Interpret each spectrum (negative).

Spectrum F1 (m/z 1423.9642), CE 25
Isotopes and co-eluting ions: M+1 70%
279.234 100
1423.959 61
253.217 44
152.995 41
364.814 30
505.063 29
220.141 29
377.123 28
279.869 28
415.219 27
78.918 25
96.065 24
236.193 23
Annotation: Likely formula C79H142O17P2 ([M-H]-, ion C79H141O17P2-). It comes off at 17.6 min.

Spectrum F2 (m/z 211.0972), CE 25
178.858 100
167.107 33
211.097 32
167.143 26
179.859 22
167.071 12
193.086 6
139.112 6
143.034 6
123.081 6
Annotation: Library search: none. No confident formula. Neutral losses: CO2 to 167.107. The spectrum may be mixed. It comes off at 17.4 min.

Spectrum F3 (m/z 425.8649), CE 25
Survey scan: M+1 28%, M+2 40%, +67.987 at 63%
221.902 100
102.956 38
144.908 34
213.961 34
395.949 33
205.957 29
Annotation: Reads as inorganic or metal-containing ion. Confidence 0.65. It comes off at 17.6 min.

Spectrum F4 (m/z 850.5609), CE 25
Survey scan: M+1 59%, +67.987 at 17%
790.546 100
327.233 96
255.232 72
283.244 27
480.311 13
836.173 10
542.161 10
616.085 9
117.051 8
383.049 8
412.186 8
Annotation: Composition C47H81NO10P-; not identified further. Likely class: Glycerophospholipids. Confidence 1.00. It comes off at 14.8 min.
Assigned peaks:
- 255.232: C16H31O2-
- 327.233: C22H31O2-
- 480.311: C30H42NO4-

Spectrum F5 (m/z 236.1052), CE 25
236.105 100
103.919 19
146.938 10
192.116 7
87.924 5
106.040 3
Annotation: Reads as inorganic or metal-containing ion. Confidence 0.80. The spectrum may be mixed. It comes off at 14.9 min.

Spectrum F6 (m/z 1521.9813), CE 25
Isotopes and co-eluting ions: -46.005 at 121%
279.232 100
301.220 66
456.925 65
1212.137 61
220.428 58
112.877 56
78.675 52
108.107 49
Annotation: Ion formula probably C87H143O17P2-. Some main peaks are unassigned, so the spectrum may be mixed. It comes off at 15.1 min.

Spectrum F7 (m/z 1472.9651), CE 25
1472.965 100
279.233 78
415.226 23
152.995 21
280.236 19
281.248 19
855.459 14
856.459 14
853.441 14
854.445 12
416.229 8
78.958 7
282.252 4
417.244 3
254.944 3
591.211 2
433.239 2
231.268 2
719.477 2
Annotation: Ion formula probably C83H141O17P2-. What was isolated is the M+1 isotope of that ion. Confidence 0.51. It comes off at 15.5 min.

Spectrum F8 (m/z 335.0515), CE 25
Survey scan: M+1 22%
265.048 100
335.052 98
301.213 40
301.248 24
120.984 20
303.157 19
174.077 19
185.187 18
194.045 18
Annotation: Tentatively Bisphenol AF, Oc1ccc(C(c2ccc(O)cc2)(C(F)(F)F)C(F)(F)F)cc1 (C15H10F6O2, [M-H]-). It comes off at 15.8 min.

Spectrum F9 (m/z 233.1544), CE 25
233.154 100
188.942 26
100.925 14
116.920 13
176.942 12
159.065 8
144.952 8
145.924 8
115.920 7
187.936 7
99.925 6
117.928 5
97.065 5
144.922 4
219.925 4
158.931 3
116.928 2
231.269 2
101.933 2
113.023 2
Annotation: Reads as inorganic or metal-containing ion. Confidence 0.80. The spectrum may be mixed. It comes off at 16.9 min.

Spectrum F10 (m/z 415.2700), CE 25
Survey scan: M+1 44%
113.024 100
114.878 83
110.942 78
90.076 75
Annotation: Ion formula probably C22H39O7-. Some main peaks are unassigned, so the spectrum may be mixed. It comes off at 16.9 min.

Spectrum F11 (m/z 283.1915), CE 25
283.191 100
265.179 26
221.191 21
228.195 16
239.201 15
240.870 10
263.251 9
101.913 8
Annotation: Composition C16H27O4-; not identified further. This scan alone may not settle the call. The spectrum may be mixed. It comes off at 18.8 min.

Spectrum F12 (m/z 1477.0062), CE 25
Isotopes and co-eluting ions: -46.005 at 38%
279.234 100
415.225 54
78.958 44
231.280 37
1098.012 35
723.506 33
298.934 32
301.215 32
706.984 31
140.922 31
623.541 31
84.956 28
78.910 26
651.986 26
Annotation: Ion formula probably C83H145O17P2-. What was isolated is the M+1 isotope of that ion. It comes off at 17.1 min.

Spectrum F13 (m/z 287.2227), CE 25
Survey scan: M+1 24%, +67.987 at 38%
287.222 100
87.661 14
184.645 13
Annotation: Ion formula probably C16H31O4-. This ion alone may not settle the call. It comes off at 16.3 min.

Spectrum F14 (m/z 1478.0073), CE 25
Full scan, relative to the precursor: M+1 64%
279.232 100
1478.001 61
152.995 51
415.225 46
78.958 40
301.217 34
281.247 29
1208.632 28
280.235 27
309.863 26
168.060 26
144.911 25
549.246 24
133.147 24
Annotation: Ion formula probably C83H145O17P2-. What was isolated is the M+2 isotope of that ion. It comes off at 17.3 min.

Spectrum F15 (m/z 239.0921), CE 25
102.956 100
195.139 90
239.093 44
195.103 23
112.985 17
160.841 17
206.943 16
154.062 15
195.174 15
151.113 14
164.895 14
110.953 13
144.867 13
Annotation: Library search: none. No confident formula. The spectrum may be mixed. It comes off at 18.0 min.

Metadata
Species: Mus musculus
Instrument: Thermo Q Exactive Plus Orbitrap
Genotype: wild type
Method: negative mode, reversed phase C18
Material: liver
Treatment: 24 h fasting, no NAC
Run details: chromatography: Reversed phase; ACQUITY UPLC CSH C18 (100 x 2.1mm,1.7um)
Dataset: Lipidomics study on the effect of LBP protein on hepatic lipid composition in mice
